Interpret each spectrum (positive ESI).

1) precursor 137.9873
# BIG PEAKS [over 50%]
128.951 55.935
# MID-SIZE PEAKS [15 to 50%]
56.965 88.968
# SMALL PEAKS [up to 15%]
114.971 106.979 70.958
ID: Likely inorganic or metal-containing ion. Elutes at 252 s.

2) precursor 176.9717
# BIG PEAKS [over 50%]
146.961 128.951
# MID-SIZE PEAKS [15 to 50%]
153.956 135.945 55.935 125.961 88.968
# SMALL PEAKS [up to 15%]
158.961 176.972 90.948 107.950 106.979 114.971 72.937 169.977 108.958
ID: Likely inorganic or metal-containing ion. Elutes at 252 s.

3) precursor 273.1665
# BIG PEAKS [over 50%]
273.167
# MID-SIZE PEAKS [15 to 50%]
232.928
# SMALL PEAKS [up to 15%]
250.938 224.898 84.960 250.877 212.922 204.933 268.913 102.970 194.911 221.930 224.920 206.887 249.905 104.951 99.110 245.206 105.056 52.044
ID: Likely inorganic or metal-containing ion. Elutes at 253 s.

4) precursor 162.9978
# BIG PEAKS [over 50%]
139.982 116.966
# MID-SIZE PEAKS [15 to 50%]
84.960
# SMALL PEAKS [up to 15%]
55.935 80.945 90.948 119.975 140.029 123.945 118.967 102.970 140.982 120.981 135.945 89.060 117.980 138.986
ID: Likely inorganic or metal-containing ion. Elutes at 254 s.

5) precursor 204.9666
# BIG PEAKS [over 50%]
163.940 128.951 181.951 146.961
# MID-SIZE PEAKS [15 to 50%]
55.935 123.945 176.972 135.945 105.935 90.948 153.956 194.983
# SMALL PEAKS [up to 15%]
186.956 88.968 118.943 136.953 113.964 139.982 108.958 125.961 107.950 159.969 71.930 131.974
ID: Likely inorganic or metal-containing ion. Elutes at 254 s.

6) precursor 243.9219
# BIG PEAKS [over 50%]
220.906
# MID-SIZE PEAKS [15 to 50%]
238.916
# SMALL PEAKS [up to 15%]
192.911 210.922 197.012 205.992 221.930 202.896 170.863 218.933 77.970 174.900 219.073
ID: Likely inorganic or metal-containing ion. Elutes at 254 s.

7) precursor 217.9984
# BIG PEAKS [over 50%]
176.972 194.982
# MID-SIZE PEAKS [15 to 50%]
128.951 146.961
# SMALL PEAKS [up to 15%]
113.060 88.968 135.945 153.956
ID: Likely inorganic or metal-containing ion. Elutes at 255 s.

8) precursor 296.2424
# BIG PEAKS [over 50%]
59.050 [C3H7O+]
# MID-SIZE PEAKS [15 to 50%]
117.091 [C6H13O2+] 232.928 251.185 [C12H27O5+ loss of C2H7N] 250.938
# SMALL PEAKS [up to 15%]
175.133 204.933 84.960 176.938
ID: [M+NH4]+ of C14H30O5; a weak lead is CCOCC(C)OCC(C)OCC(C)OCC(C)O or something close to it. Elutes at 256 s.
Candidates for C14H30O5 [M+NH4]+, with the chance of each: CCOCC(C)OCC(C)OCC(C)OCC(C)O (0.39); 2-[2-[2-(2-ethoxypropoxy)propoxy]propoxy]propan-1-ol, CCOC(C)COC(C)COC(C)COC(C)CO (0.23); none of these (0.38)

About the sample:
Organism: Homo sapiens
Instrument: Q Exactive
Preparation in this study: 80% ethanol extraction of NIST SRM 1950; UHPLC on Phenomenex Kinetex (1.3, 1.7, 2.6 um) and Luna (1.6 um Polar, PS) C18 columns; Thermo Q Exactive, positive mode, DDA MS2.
Material: serum (NIST SRM 1950)
Dose: dilution factor 125
Method: Luna 1.6 um C18 PS
Extract: 80% ethanol
Title: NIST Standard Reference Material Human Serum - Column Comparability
